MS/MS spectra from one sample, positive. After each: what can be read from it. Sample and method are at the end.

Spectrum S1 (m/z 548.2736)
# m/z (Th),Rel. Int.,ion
548.2774,100,precursor
120.9666,86,
184.0738,79,
59.0613,75,
186.0781,58,C8H12NO4+
185.0778,51,
505.2334,49,C25H39NaO7P+
164.0087,44,C2H8NNaO4P+
102.1282,35,C6H16N+
385.2741,30,
91.9297,28,
79.0549,26,C6H7+
86.0970,26,C5H12N+
93.0706,26,C7H9+
407.2599,25,
95.0861,24,C7H11+
407.2099,24,
67.0550,22,C5H7+
91.0550,20,C7H7+
88.1127,19,C5H14N+
81.0706,17,C6H9+
105.0704,11,C8H9+
441.2622,10,
187.0827,8,
131.0858,7,C10H11+
145.1015,7,C11H13+
104.1078,7,C5H14NO+
60.0818,7,C3H10N+
477.2342,7,
107.0862,7,C8H11+
406.3032,6,
506.2329,6,C24H38NNaO7P+
119.0854,6,C9H11+
129.0699,5,C10H9+
195.0034,5,C3H9NaO6P+
127.0041,5,C5H3O4+
What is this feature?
Composition C27H44NNaO7P+; not identified further. Likely class: Glycerophospholipids. (p = 0.94). Observed at 3.0 min.

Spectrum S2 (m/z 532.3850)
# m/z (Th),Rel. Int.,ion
89.0604,100,
515.3591,66,C28H51O8+
59.0613,55,
133.0865,47,
71.0864,46,C5H11+
121.0652,34,C8H9O+
233.1911,30,C16H25O+
277.2166,30,C18H29O2+
532.3867,27,precursor
57.0708,25,C4H9+
177.1127,24,
403.2325,17,C20H35O8+
87.0445,16,C4H7O2+
165.0913,15,C10H13O2+
147.0808,14,C10H11O+
516.3603,13,
88.1126,13,
91.9283,6,
91.9338,6,
73.0292,6,C3H5O2+
321.2450,5,
163.1122,5,C11H15O+
104.1075,5,
184.0750,4,
209.1181,4,C12H17O3+
432.3304,4,
503.7922,4,
218.1532,4,
426.1609,3,
86.0969,3,
93.0701,3,
85.0343,3,
65.9547,2,
Annotation?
[M+NH4]+ of C28H50O8, probably CC(C)(C)CC(C)(C)c1ccc(OCCOCCOCCOCCOCCOCCOCCO)cc1. Likely class: Benzene and substituted derivatives. (p = 0.71). Observed at 3.0 min.
Chance of each structure for C28H50O8 [M+NH4]+: CC(C)(C)CC(C)(C)c1ccc(OCCOCCOCCOCCOCCOCCOCCO)cc1 (0.71); CCCCCCCCc1ccc(OCCOCCOCCOCCOCCOCCOCCO)cc1 (0.06); none of these (0.23)

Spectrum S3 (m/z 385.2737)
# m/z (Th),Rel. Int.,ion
59.0613,100,
129.0552,51,C6H9O3+
111.0447,45,C6H7O2+
101.0604,42,C5H9O2+
103.0759,41,C5H11O2+
57.0709,41,C4H9+
385.2739,36,precursor
71.0864,33,C5H11+
67.0552,32,C5H7+
79.0549,27,C6H7+
91.0548,24,C7H7+
91.9307,24,
185.1176,23,C10H17O3+
147.0651,21,
85.1018,20,C6H13+
95.0860,20,C7H11+
93.0704,19,C7H9+
81.0705,17,C6H9+
88.1129,15,
107.0858,9,C8H11+
102.1282,9,
83.0497,7,C5H7O+
105.0709,7,C8H9+
69.0708,7,C5H9+
203.1274,6,
55.0552,6,C4H7+
57.0342,6,C3H5O+
329.9283,6,
119.0861,6,C9H11+
197.0640,5,
83.0858,4,C6H11+
117.0710,4,C9H9+
87.0445,4,
What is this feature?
Best ion formula, uncertain: C25H37O3+. This spectrum alone may not be enough to confirm it. (p = 0.58). Observed at 3.0 min.

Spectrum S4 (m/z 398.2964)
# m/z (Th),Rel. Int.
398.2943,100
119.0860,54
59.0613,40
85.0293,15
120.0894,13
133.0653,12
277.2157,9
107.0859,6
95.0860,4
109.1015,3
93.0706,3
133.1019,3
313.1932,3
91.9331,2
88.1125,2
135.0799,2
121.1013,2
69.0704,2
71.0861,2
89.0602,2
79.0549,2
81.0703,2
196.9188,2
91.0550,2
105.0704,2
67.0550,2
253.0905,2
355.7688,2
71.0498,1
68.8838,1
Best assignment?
Fragments with one fitting formula: 119.0860 C9H11+, 109.1015 C8H13+, 107.0859 C8H11+, 95.0860 C7H11+, 93.0706 C7H9+, 85.0293 C4H5O2+, 59.0613 C2H7N2+. Observed at 3.0 min.

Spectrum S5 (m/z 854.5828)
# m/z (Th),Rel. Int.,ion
89.0604,100,C4H9O2+
133.0863,46,C6H13O3+
854.5869,41,precursor
71.0864,33,C5H11+
87.0447,26,C4H7O2+
85.1019,19,C6H13+
291.2322,17,C19H31O2+
247.2058,16,C17H27O+
121.0656,11,C8H9O+
177.1124,11,C8H17O4+
131.0707,8,C6H11O3+
837.5551,8,
147.0803,7,C10H11O+
175.0970,6,C8H15O4+
838.5600,6,C42H80NO15+
149.0964,5,C10H13O+
91.0548,4,C7H7+
93.0704,3,
163.1126,3,
135.0802,3,
91.9297,3,
335.2577,3,
219.1234,3,
309.1919,3,
73.0655,3,
165.0914,2,
119.0860,2,
221.1395,2,
107.0499,1,
69.0706,1,
441.2686,1,
148.0849,1,
455.0244,1,
91.9349,1,
119.0498,1,
117.0911,1,
What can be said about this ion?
[M+NH4]+ of C43H80O15; a weak lead is CCCCCCCCCc1ccc(OCCOCCOCCOCCOCCOCCOCCOCCOCCOCCOCCOCCOCCOCCO)cc1 or something close to it. (p = 0.52). Observed at 3.0 min.
Chance of each structure for C43H80O15 [M+NH4]+: CCCCCCCCCc1ccc(OCCOCCOCCOCCOCCOCCOCCOCCOCCOCCOCCOCCOCCOCCO)cc1 (0.33); CCC(C)CCC(CC)c1ccc(OCCOCCOCCOCCOCCOCCOCCOCCOCCOCCOCCOCCOCCOCCO)cc1 (0.06); CCCCCCC(C)(C)c1ccc(OCCOCCOCCOCCOCCOCCOCCOCCOCCOCCOCCOCCOCCOCCO)cc1 (0.04); none of these (0.57)

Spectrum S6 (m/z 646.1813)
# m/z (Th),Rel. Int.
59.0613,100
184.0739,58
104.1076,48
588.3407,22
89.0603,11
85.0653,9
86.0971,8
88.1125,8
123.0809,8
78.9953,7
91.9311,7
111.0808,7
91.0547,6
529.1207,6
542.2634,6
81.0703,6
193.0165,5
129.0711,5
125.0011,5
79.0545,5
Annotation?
Fragments with one fitting formula: 129.0711 C10H9+, 104.1076 C5H14NO+, 91.0547 C7H7+, 89.0603 C4H9O2+, 88.1125 C5H14N+, 86.0971 C5H12N+, 81.0703 C6H9+, 59.0613 C2H7N2+. Possible markers: 104.1076 (choline). Observed at 3.0 min.

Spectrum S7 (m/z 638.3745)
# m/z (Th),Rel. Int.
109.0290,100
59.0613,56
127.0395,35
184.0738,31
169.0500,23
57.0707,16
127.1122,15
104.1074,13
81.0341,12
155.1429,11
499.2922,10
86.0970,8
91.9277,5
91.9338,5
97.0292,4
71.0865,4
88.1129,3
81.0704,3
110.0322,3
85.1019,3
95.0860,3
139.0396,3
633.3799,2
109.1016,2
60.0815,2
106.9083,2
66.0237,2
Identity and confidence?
Fragments with one fitting formula: 104.1074 C5H14NO+, 86.0970 C5H12N+, 59.0613 C2H7N2+, 57.0707 C4H9+. Observed at 3.0 min.

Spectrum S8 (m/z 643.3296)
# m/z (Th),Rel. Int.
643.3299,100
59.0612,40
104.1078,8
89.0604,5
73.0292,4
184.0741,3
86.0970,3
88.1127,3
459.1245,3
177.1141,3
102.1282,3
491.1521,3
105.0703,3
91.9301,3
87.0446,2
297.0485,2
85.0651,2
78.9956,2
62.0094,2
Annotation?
Composition C30H52NaO13+; not identified further. This ion alone may not settle the call. Observed at 3.0 min.

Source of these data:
Organism: Homo sapiens
Instrument: Q-Exactive
Preparation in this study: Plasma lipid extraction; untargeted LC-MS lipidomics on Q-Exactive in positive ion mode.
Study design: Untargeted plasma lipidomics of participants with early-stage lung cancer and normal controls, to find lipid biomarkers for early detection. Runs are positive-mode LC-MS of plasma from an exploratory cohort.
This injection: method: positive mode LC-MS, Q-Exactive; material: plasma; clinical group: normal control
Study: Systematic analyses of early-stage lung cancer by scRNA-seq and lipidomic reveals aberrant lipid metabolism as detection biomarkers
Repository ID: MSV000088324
